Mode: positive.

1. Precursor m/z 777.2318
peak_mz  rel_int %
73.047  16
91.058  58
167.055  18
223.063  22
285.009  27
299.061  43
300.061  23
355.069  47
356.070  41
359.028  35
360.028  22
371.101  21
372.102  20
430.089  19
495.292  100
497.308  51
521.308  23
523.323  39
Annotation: Likely siloxane background ion. This scan alone may not settle the call. Estimated probability 0.93. Elutes at 12.6 min.

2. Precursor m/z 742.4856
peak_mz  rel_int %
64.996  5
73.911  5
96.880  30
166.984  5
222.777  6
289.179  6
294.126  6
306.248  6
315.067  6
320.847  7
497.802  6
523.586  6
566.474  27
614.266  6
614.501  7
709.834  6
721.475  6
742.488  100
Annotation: Ion formula C38H73KNO10+; adduct and structure open. This ion alone may not settle the call. Elutes at 12.3 min.

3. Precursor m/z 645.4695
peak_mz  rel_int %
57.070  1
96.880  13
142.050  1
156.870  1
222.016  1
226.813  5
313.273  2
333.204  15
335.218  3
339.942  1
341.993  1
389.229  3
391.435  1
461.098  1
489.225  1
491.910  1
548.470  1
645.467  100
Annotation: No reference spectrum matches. No confident formula. Small ions: 142.050 C6H8NO3+, 57.070 C4H9+. Elutes at 12.3 min.

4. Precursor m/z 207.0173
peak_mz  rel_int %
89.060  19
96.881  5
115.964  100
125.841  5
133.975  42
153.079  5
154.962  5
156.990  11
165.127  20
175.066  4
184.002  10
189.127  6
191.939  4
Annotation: Likely inorganic or metal-containing ion. Estimated probability 0.80. Elutes at 12.3 min.

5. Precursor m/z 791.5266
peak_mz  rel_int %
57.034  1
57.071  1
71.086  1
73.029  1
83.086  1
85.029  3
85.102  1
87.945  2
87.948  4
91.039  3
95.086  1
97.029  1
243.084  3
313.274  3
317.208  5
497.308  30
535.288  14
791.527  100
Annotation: Tentative composition C43H76NaO11+. Elutes at 12.5 min.

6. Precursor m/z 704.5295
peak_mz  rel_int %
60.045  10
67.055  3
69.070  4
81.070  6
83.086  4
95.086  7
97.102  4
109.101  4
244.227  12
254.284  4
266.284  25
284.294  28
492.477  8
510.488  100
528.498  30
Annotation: Ion formula C38H74NO10+; adduct and structure open. Elutes at 12.3 min.

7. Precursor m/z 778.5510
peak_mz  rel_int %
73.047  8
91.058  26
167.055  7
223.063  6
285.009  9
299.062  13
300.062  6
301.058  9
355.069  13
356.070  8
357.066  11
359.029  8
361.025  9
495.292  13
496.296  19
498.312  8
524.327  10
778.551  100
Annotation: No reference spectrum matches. No confident formula. Elutes at 12.6 min.

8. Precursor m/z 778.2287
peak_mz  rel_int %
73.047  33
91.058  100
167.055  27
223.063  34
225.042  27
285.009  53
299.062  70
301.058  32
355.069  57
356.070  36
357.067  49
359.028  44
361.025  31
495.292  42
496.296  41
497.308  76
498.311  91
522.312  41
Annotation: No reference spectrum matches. No confident formula. Elutes at 12.6 min.

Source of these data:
Source given for the study: environmental samples
Instrument: QExactive+
Sample metadata: material: seawater DOM extract (SPE PPL) mixed with algal extract; treatment: DOM plus high algal extract (45 ug)
Data set: DOM LCMS Interlab Ring Trial - Lab 9
Keywords: Interlab DOM LCMS ring trial
Accession: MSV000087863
